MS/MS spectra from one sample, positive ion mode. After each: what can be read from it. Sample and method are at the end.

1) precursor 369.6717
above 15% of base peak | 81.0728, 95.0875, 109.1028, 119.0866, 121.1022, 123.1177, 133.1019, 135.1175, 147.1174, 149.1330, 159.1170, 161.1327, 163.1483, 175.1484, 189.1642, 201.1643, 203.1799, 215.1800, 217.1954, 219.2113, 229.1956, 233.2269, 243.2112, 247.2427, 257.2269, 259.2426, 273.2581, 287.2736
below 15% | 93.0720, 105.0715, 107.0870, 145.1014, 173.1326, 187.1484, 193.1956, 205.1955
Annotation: Low-mass fragments fit 161.1327 C12H17+, 149.1330 C11H17+, 147.1174 C11H15+, 135.1175 C10H15+, 133.1019 C10H13+, 123.1177 C9H15+, 121.1022 C9H13+, 119.0866 C9H11+. No confident formula. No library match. tR 10.9 min.

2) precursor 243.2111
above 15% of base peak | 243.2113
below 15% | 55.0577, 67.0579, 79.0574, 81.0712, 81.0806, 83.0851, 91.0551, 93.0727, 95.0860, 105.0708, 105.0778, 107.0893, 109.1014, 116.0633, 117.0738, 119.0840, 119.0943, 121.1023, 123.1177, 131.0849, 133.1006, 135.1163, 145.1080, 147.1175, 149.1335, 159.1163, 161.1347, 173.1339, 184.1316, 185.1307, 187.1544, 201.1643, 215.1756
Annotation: Mass differences fit C3H6 to 201.1643. Best ion formula, uncertain: C18H27+. A better scan would help confirm this. Confidence 0.77. tR 10.9 min.

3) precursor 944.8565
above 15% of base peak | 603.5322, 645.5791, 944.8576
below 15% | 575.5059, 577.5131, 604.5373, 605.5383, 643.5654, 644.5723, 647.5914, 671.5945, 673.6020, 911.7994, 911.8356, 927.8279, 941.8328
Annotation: No confident formula. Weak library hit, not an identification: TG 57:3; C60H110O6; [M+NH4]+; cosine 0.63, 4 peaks. tR 11.1 min.

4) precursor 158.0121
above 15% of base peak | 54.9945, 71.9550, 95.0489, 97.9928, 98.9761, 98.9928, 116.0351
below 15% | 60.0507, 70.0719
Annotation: Reads as inorganic or metal-containing ion. A better scan would help confirm this. Confidence 0.67. tR 11.4 min.

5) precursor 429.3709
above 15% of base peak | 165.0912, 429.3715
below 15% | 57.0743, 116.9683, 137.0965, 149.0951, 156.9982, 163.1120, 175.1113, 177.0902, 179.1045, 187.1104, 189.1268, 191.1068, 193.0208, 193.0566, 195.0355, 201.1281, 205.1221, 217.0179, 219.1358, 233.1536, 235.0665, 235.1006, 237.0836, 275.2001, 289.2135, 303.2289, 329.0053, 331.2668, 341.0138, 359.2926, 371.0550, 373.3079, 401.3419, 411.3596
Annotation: Main product ions: 205.1221 C13H17O2+, 191.1068 C12H15O2+, 165.0912 C10H13O2+, 163.1120 C11H15O+. Likely formula C29H48O2 ([M+H]+, ion C29H49O2+). Class: Prenol lipids. Confidence 0.82. tR 12.0 min.
Candidates for C29H48O2 [M+H]+, with the chance of each: Cc1c(C)c2c(c(C)c1O)CCC(C)(C=CCC(C)CCCC(C)CCCC(C)C)O2 0.25 | C=C(C)C(CCC(C)CCCC(C)C)CCC1(C)CCc2c(C)c(O)c(C)c(C)c2O1 0.03 | something else 0.72

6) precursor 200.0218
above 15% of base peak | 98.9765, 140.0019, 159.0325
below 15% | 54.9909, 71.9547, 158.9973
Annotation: Probably not a sample metabolite as such: calcium adduct ion, CaC6H10NO4+. Confidence 0.80. tR 13.3 min.

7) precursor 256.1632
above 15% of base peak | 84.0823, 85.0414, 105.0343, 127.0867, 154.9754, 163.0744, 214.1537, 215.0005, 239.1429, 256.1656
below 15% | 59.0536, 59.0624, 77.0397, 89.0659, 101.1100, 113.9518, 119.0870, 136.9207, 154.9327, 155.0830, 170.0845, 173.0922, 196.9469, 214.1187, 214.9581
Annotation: Mass differences fit C2H2O to 214.1537. No confident formula. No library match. tR 13.6 min.

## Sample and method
Source given for the study: Homo sapiens/Rattus norvegicus
Method: QTOF positive mode
Title: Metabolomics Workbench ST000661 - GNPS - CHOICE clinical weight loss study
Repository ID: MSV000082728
